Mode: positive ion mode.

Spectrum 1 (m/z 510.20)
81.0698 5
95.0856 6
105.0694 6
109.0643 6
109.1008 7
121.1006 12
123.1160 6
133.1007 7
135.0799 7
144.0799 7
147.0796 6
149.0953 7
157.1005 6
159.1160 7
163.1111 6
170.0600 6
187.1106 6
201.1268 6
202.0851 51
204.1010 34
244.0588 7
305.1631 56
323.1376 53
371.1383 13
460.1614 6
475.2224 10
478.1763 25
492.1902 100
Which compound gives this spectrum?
Low-mass fragments fit 163.1111 C11H15O+, 159.1160 C12H15+, 157.1005 C12H13+, 149.0953 C10H13O+, 144.0799 C10H10N+, 135.0799 C9H11O+, 133.1007 C10H13+, 123.1160 C9H15+, 121.1006 C9H13+, 109.1008 C8H13+, 109.0643 C7H9O+, 105.0694 C8H9+, 95.0856 C7H11+, 81.0698 C6H9+. Retention time: 560 s.

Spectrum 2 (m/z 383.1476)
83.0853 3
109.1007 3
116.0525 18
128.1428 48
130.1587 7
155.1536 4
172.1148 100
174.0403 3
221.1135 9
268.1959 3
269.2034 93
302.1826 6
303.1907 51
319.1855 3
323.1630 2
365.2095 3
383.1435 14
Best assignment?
Low-mass fragments fit 130.1587 C8H20N+, 128.1428 C8H18N+. Retention time: 564 s.

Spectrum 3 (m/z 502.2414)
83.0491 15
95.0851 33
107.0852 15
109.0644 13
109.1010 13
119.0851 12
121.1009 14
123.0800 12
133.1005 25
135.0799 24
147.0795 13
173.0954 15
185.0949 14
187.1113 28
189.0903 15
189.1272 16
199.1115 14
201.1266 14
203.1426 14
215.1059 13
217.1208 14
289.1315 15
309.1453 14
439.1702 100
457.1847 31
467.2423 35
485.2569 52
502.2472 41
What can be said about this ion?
Low-mass fragments fit 147.0795 C10H11O+, 135.0799 C9H11O+, 133.1005 C10H13+, 123.0800 C8H11O+, 121.1009 C9H13+, 119.0851 C9H11+, 109.1010 C8H13+, 109.0644 C7H9O+, 107.0852 C8H11+, 95.0851 C7H11+, 83.0491 C5H7O+. Retention time: 547 s.

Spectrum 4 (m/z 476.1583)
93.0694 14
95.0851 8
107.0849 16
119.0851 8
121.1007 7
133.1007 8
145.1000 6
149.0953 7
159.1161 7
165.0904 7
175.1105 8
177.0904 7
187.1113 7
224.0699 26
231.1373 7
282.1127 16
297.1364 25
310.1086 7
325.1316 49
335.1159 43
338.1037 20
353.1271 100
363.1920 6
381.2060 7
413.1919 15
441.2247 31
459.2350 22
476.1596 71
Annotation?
Low-mass fragments fit 165.0904 C10H13O2+, 159.1161 C12H15+, 149.0953 C10H13O+, 133.1007 C10H13+, 121.1007 C9H13+, 119.0851 C9H11+, 107.0849 C8H11+, 95.0851 C7H11+, 93.0694 C7H9+. Retention time: 537 s.

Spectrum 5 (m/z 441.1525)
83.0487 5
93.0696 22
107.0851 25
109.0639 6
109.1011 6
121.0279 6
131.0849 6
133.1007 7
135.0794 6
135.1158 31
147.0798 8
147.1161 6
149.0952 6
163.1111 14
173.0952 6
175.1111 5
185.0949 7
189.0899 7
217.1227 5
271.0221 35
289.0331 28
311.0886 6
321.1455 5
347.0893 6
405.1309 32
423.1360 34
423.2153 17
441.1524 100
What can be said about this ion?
Low-mass fragments fit 163.1111 C11H15O+, 149.0952 C10H13O+, 147.1161 C11H15+, 135.1158 C10H15+, 135.0794 C9H11O+, 133.1007 C10H13+, 131.0849 C10H11+, 109.1011 C8H13+, 109.0639 C7H9O+, 107.0851 C8H11+, 93.0696 C7H9+, 83.0487 C5H7O+. Retention time: 537 s.

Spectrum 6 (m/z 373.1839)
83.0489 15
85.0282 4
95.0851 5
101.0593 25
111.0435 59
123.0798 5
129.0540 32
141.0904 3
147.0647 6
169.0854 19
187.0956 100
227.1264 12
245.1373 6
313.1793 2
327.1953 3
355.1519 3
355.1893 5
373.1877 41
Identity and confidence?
Possibly a dimer of the ion at 187.0956. Low-mass fragments fit 169.0854 C9H13O3+, 147.0647 C6H11O4+, 129.0540 C6H9O3+, 111.0435 C6H7O2+, 101.0593 C5H9O2+, 95.0851 C7H11+, 83.0489 C5H7O+. Retention time: 538 s.

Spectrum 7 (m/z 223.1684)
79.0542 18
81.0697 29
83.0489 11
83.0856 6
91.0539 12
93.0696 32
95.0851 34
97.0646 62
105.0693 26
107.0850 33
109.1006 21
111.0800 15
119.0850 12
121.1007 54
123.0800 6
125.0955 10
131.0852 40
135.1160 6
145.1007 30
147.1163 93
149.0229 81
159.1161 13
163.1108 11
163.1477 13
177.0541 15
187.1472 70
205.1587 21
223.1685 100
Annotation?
Low-mass fragments fit 163.1477 C12H19+, 163.1108 C11H15O+, 147.1163 C11H15+, 135.1160 C10H15+, 125.0955 C8H13O+, 123.0800 C8H11O+, 121.1007 C9H13+, 119.0850 C9H11+, 111.0800 C7H11O+, 109.1006 C8H13+, 107.0850 C8H11+, 105.0693 C8H9+, 97.0646 C6H9O+, 95.0851 C7H11+, 93.0696 C7H9+, 91.0539 C7H7+, 83.0856 C6H11+, 83.0489 C5H7O+, 81.0697 C6H9+, 79.0542 C6H7+. Retention time: 544 s.

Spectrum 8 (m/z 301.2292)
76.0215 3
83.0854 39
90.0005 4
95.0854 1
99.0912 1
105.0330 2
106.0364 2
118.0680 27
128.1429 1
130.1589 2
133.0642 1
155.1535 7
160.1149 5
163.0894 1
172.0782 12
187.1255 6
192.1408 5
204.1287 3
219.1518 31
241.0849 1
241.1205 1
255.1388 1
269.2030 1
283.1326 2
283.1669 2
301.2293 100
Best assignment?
Low-mass fragments fit 155.1535 C9H19N2+, 83.0854 C6H11+. Retention time: 548 s.

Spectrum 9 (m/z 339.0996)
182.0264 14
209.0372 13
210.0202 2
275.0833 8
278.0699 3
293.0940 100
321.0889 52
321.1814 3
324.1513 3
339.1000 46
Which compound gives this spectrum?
Unassigned. Retention time: 546 s.

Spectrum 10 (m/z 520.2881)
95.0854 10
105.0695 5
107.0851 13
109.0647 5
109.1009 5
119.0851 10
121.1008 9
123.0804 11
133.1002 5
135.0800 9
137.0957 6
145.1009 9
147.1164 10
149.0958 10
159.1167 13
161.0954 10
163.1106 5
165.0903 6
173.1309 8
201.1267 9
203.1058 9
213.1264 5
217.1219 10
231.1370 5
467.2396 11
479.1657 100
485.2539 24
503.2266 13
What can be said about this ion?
Low-mass fragments fit 165.0903 C10H13O2+, 163.1106 C11H15O+, 149.0958 C10H13O+, 147.1164 C11H15+, 145.1009 C11H13+, 137.0957 C9H13O+, 135.0800 C9H11O+, 133.1002 C10H13+, 121.1008 C9H13+, 119.0851 C9H11+, 109.1009 C8H13+, 109.0647 C7H9O+, 107.0851 C8H11+, 105.0695 C8H9+, 95.0854 C7H11+. Retention time: 546 s.

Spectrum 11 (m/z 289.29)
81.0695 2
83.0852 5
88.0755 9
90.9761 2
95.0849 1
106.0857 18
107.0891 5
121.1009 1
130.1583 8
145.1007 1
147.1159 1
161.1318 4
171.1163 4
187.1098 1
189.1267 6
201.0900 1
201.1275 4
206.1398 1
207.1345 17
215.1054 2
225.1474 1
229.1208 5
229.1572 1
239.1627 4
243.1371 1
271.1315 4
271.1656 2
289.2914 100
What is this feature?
Low-mass fragments fit 161.1318 C12H17+, 147.1159 C11H15+, 121.1009 C9H13+, 95.0849 C7H11+, 88.0755 C4H10NO+, 83.0852 C6H11+, 81.0695 C6H9+. Retention time: 536 s.

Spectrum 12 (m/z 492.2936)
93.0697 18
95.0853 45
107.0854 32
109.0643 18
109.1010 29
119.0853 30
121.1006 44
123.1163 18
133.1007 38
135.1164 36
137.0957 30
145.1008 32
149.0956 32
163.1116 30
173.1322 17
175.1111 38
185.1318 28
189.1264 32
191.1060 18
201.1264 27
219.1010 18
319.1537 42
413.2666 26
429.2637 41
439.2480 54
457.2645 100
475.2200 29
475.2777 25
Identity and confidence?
Low-mass fragments fit 173.1322 C13H17+, 149.0956 C10H13O+, 145.1008 C11H13+, 137.0957 C9H13O+, 135.1164 C10H15+, 133.1007 C10H13+, 123.1163 C9H15+, 121.1006 C9H13+, 119.0853 C9H11+, 109.1010 C8H13+, 109.0643 C7H9O+, 107.0854 C8H11+, 95.0853 C7H11+, 93.0697 C7H9+. Retention time: 566 s.

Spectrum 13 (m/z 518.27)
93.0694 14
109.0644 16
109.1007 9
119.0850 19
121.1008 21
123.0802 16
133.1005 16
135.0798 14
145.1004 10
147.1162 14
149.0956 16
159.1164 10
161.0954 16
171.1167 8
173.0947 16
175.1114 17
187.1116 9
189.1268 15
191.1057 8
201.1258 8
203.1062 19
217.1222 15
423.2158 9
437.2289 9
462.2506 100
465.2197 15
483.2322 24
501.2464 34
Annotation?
Low-mass fragments fit 159.1164 C12H15+, 149.0956 C10H13O+, 147.1162 C11H15+, 145.1004 C11H13+, 135.0798 C9H11O+, 133.1005 C10H13+, 123.0802 C8H11O+, 121.1008 C9H13+, 119.0850 C9H11+, 109.1007 C8H13+, 109.0644 C7H9O+, 93.0694 C7H9+. Retention time: 534 s.

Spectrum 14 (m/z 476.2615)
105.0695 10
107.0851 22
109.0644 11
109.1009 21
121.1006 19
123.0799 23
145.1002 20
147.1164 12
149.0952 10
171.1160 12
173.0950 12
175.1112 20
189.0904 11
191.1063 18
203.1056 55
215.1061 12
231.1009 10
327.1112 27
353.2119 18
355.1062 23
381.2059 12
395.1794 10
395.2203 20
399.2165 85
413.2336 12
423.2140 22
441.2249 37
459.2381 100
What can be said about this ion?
Low-mass fragments fit 173.0950 C12H13O+, 171.1160 C13H15+, 149.0952 C10H13O+, 147.1164 C11H15+, 145.1002 C11H13+, 123.0799 C8H11O+, 121.1006 C9H13+, 109.1009 C8H13+, 109.0644 C7H9O+, 107.0851 C8H11+, 105.0695 C8H9+. Retention time: 520 s.

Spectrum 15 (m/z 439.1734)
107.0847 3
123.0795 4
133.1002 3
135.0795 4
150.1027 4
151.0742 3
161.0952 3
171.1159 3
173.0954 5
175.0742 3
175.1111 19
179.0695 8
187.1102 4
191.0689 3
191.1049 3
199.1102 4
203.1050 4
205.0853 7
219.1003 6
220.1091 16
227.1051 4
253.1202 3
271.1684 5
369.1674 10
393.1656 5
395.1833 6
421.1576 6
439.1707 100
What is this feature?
Low-mass fragments fit 171.1159 C13H15+, 135.0795 C9H11O+, 133.1002 C10H13+, 123.0795 C8H11O+, 107.0847 C8H11+. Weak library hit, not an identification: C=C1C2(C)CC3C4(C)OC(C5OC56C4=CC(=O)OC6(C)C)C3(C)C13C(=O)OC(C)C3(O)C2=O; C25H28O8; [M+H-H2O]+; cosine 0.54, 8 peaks. Retention time: 547 s.

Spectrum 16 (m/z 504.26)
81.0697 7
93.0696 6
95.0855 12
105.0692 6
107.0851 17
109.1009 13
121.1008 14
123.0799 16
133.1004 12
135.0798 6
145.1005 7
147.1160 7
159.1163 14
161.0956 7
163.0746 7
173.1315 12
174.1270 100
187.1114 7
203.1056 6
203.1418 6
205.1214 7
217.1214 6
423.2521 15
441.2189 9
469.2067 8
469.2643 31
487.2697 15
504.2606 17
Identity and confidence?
Low-mass fragments fit 174.1270 C12H16N+, 173.1315 C13H17+, 159.1163 C12H15+, 147.1160 C11H15+, 145.1005 C11H13+, 135.0798 C9H11O+, 133.1004 C10H13+, 123.0799 C8H11O+, 121.1008 C9H13+, 109.1009 C8H13+, 107.0851 C8H11+, 105.0692 C8H9+, 95.0855 C7H11+, 93.0696 C7H9+, 81.0697 C6H9+. Retention time: 555 s.

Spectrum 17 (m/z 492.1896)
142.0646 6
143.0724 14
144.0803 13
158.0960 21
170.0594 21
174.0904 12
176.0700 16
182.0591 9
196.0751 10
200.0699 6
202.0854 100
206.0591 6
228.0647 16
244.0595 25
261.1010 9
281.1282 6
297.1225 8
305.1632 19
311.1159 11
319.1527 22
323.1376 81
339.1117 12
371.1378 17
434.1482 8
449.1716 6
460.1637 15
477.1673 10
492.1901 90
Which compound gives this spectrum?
Low-mass fragments fit 158.0960 C11H12N+, 144.0803 C10H10N+, 142.0646 C10H8N+. Retention time: 559 s.

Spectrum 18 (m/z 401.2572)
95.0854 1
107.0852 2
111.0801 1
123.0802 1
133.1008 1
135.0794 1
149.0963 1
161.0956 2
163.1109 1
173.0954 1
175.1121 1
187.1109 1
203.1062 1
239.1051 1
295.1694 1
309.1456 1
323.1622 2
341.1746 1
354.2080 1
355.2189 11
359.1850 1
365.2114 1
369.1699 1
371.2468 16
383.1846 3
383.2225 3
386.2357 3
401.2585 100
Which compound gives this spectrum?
Low-mass fragments fit 123.0802 C8H11O+, 111.0801 C7H11O+, 107.0852 C8H11+, 95.0854 C7H11+. Retention time: 510 s.

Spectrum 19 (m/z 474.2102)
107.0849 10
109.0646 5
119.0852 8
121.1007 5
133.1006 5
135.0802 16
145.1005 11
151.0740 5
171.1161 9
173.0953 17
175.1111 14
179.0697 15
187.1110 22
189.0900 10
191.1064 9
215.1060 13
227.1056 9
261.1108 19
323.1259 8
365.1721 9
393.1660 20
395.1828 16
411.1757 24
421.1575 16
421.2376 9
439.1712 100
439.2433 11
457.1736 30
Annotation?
Low-mass fragments fit 171.1161 C13H15+, 145.1005 C11H13+, 135.0802 C9H11O+, 121.1007 C9H13+, 119.0852 C9H11+, 109.0646 C7H9O+, 107.0849 C8H11+. Retention time: 548 s.

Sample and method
Source given for the study: environmental samples
Acquired on: Q Exactive
Run details: method: C18 reverse phase, positive mode, Q Exactive; material: soil dissolved organic matter; extract: solid phase extraction (PPL), methanol; setting: Amazon rain-forest soil
Dataset: Soil DOM
Keywords: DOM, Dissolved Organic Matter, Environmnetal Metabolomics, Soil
